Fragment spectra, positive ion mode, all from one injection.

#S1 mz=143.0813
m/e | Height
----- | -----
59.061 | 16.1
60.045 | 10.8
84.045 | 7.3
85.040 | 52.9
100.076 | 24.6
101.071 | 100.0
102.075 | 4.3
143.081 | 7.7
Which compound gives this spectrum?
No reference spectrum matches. Formula: undetermined. By mass alone: 101.071 C4H9N2O+, 100.076 C5H10NO+, 85.040 C3H5N2O+, 84.045 C4H6NO+, 60.045 C2H6NO+, 59.061 C2H7N2+. It comes off at 16.6 min.

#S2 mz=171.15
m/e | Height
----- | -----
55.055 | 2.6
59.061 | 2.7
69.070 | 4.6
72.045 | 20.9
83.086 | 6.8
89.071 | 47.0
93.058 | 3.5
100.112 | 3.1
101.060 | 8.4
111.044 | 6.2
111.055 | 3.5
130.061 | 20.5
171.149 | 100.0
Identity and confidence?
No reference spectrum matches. Formula: undetermined. By mass alone: 100.112 C6H14N+, 89.071 C3H9N2O+, 83.086 C6H11+, 72.045 C3H6NO+, 69.070 C5H9+, 59.061 C2H7N2+, 55.055 C4H7+. It comes off at 16.5 min.

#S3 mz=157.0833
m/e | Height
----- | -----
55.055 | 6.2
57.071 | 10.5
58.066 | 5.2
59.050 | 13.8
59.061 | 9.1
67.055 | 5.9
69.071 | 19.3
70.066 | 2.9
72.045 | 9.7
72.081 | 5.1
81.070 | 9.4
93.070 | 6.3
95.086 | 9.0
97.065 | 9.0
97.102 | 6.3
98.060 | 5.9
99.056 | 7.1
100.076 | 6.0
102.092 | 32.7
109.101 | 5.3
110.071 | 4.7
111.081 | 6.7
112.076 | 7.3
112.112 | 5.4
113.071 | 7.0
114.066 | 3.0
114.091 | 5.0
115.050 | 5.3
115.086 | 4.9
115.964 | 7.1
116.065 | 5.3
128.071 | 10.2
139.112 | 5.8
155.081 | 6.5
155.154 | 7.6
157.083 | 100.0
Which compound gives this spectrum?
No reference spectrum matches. Formula: undetermined. By mass alone: 128.071 C6H10NO2+, 115.086 C5H11N2O+, 115.050 C4H7N2O2+, 114.066 C4H8N3O+, 113.071 C5H9N2O+, 112.076 C6H10NO+, 110.071 C5H8N3+, 100.076 C5H10NO+, 99.056 C4H7N2O+, 98.060 C5H8NO+, 59.050 C3H7O+, 57.071 C4H9+. It comes off at 16.5 min.

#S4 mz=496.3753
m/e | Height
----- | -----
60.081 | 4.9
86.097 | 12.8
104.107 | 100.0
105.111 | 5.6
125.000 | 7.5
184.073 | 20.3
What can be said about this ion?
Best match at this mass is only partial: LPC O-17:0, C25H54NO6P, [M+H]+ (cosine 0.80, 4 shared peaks). Formula: undetermined. By mass alone: 104.107 C5H14NO+, 86.097 C5H12N+. It comes off at 16.5 min.

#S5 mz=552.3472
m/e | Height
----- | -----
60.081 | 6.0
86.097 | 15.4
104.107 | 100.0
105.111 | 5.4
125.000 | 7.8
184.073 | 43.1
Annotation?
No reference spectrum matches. Formula: undetermined. By mass alone: 104.107 C5H14NO+, 86.097 C5H12N+, 60.081 C3H10N+. It comes off at 16.5 min.

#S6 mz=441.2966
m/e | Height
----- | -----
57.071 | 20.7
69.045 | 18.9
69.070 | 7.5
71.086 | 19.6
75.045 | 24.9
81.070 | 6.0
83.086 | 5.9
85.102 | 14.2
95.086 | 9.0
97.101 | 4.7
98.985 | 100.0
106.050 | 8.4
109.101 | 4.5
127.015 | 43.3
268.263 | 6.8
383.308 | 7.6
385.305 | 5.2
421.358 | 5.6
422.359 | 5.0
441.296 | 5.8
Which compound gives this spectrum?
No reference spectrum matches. Formula: undetermined. By mass alone: 106.050 C3H8NO3+, 95.086 C7H11+, 85.102 C6H13+, 83.086 C6H11+, 81.070 C6H9+, 75.045 C3H7O2+, 71.086 C5H11+, 69.070 C5H9+, 69.045 C3H5N2+, 57.071 C4H9+. It comes off at 16.6 min.

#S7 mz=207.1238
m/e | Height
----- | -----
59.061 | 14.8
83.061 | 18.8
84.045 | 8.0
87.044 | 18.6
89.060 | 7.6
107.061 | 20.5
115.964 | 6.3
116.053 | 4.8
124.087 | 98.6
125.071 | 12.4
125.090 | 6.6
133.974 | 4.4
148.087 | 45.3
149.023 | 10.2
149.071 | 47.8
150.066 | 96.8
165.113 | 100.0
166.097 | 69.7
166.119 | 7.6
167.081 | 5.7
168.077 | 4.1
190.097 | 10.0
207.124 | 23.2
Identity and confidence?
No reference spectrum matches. Formula: undetermined. By mass alone: 124.087 C6H10N3+, 107.061 C6H7N2+, 89.060 C4H9O2+, 87.044 C4H7O2+, 84.045 C4H6NO+, 83.061 C4H7N2+, 59.061 C2H7N2+. It comes off at 16.7 min.

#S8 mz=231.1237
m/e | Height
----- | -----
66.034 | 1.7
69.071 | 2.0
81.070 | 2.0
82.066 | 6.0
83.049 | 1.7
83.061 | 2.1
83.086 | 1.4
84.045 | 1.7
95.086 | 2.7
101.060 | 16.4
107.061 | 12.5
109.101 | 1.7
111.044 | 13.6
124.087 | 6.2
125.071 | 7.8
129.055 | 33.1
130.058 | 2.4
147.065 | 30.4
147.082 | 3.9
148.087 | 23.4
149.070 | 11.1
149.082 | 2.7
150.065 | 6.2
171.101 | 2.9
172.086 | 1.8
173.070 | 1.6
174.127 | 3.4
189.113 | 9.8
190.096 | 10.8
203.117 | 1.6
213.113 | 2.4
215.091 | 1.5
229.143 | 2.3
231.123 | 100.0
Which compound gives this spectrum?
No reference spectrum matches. Formula: undetermined. By mass alone: 129.055 C6H9O3+, 125.071 C6H9N2O+, 124.087 C6H10N3+, 111.044 C6H7O2+, 109.101 C8H13+, 107.061 C6H7N2+, 101.060 C5H9O2+, 95.086 C7H11+, 84.045 C4H6NO+, 83.061 C4H7N2+, 83.049 C5H7O+, 82.066 C5H8N+, 81.070 C6H9+, 69.071 C5H9+, 66.034 C4H4N+. It comes off at 16.7 min.

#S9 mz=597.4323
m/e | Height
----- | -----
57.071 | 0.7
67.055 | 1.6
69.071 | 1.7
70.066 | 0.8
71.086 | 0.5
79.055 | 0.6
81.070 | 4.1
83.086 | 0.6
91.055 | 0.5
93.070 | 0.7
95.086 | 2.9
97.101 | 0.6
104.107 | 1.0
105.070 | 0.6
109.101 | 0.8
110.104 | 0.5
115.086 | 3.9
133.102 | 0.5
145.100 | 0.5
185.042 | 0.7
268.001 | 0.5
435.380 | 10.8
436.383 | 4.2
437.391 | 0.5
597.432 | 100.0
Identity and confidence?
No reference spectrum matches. Formula: undetermined. By mass alone: 115.086 C5H11N2O+, 109.101 C8H13+, 105.070 C8H9+, 104.107 C5H14NO+, 97.101 C7H13+, 95.086 C7H11+, 93.070 C7H9+, 83.086 C6H11+, 81.070 C6H9+, 79.055 C6H7+, 70.066 C4H8N+, 69.071 C5H9+, 67.055 C5H7+. It comes off at 16.6 min.

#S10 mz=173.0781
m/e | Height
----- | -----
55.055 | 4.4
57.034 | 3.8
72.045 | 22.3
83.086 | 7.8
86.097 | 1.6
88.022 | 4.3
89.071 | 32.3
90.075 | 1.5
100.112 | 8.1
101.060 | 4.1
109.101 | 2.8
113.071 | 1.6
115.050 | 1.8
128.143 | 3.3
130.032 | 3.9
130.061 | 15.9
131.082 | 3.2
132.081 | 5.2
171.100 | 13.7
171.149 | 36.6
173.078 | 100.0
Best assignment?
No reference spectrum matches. Formula: undetermined. By mass alone: 131.082 C5H11N2O2+, 101.060 C5H9O2+. It comes off at 16.5 min.

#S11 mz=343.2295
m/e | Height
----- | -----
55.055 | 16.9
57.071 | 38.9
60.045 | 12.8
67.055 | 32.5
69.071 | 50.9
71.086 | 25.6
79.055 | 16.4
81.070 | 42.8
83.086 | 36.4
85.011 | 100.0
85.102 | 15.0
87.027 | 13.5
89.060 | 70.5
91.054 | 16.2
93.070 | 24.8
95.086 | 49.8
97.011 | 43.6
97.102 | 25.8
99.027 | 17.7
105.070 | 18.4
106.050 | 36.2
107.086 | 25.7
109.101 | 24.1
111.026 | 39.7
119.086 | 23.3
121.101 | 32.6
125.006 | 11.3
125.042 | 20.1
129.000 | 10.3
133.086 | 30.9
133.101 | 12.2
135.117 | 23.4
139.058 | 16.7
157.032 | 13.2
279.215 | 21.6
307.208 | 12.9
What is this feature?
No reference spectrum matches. Formula: undetermined. By mass alone: 135.117 C10H15+, 133.086 C6H13O3+, 121.101 C9H13+, 119.086 C9H11+, 109.101 C8H13+, 107.086 C8H11+, 106.050 C3H8NO3+, 105.070 C8H9+, 97.102 C7H13+, 95.086 C7H11+, 93.070 C7H9+, 91.054 C7H7+, 89.060 C4H9O2+, 85.102 C6H13+, 83.086 C6H11+, 81.070 C6H9+, 79.055 C6H7+, 71.086 C5H11+, 69.071 C5H9+, 67.055 C5H7+, 60.045 C2H6NO+, 57.071 C4H9+. It comes off at 16.7 min.

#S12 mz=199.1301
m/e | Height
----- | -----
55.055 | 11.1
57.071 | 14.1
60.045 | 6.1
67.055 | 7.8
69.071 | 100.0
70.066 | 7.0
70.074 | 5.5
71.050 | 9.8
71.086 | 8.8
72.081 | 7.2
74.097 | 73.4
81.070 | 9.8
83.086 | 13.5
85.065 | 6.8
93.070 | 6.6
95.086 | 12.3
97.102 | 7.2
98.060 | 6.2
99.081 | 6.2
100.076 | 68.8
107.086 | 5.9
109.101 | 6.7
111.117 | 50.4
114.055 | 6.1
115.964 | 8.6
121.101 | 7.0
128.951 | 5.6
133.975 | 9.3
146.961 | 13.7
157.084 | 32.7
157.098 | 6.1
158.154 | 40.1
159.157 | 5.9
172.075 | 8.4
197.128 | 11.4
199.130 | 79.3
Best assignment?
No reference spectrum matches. Formula: undetermined. By mass alone: 71.086 C5H11+, 57.071 C4H9+. It comes off at 16.7 min.

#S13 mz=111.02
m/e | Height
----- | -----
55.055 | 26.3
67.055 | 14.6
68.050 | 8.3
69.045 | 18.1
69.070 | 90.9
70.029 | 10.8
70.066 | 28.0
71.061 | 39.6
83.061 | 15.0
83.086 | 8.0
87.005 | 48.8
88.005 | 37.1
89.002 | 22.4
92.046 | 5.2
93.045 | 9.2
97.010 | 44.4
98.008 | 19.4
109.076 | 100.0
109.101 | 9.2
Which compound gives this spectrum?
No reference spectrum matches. Formula: undetermined. It comes off at 16.6 min.

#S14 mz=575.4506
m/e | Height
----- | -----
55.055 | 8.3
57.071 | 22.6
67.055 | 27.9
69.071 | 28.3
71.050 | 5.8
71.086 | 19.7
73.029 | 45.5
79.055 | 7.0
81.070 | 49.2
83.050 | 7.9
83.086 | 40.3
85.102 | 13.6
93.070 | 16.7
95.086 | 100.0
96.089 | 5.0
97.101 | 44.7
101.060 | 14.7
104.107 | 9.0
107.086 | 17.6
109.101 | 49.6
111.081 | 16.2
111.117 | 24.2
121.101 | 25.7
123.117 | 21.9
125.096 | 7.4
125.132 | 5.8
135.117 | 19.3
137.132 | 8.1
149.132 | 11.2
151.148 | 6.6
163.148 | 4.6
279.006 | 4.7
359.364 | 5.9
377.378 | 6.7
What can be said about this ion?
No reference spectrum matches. Formula: undetermined. By mass alone: 149.132 C11H17+, 137.132 C10H17+, 125.132 C9H17+, 125.096 C8H13O+, 123.117 C9H15+, 121.101 C9H13+, 111.117 C8H15+, 111.081 C7H11O+, 109.101 C8H13+, 107.086 C8H11+, 104.107 C5H14NO+, 101.060 C5H9O2+, 97.101 C7H13+, 95.086 C7H11+, 93.070 C7H9+, 85.102 C6H13+, 83.086 C6H11+, 83.050 C5H7O+, 81.070 C6H9+, 79.055 C6H7+, 73.029 C3H5O2+, 71.086 C5H11+, 71.050 C4H7O+, 69.071 C5H9+, 67.055 C5H7+, 57.071 C4H9+, 55.055 C4H7+. It comes off at 16.7 min.

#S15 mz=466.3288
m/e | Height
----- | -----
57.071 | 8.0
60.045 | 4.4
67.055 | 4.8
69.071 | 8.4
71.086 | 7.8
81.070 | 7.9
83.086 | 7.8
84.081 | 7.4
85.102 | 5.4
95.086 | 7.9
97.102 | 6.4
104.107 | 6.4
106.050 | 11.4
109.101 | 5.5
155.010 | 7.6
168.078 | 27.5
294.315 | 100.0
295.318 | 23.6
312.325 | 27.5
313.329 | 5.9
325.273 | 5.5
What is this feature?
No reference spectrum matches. Formula: undetermined. By mass alone: 109.101 C8H13+, 106.050 C3H8NO3+, 104.107 C5H14NO+, 97.102 C7H13+, 95.086 C7H11+, 85.102 C6H13+, 84.081 C5H10N+, 83.086 C6H11+, 81.070 C6H9+, 71.086 C5H11+, 69.071 C5H9+, 57.071 C4H9+. It comes off at 16.6 min.

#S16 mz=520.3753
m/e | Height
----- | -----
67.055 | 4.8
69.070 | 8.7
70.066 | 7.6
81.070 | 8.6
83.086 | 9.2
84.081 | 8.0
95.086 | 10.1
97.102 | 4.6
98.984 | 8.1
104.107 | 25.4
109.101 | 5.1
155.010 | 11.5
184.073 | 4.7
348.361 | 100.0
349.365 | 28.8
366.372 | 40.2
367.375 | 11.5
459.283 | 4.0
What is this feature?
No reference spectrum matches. Formula: undetermined. By mass alone: 109.101 C8H13+, 104.107 C5H14NO+, 95.086 C7H11+, 84.081 C5H10N+, 83.086 C6H11+, 81.070 C6H9+, 70.066 C4H8N+, 69.070 C5H9+. It comes off at 16.7 min.

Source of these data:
Organism: Nostoc punctiforme
Mass spectrometer: Q Exactive
Preparation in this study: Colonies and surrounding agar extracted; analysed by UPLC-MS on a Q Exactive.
Extract: colony and surrounding agar
Genotype: wild type
Medium: BG110 agar (no nitrogen)
Strain: ATCC 29133 (PCC 73102)
Title: Nostoc punctiforme ATCC 29133
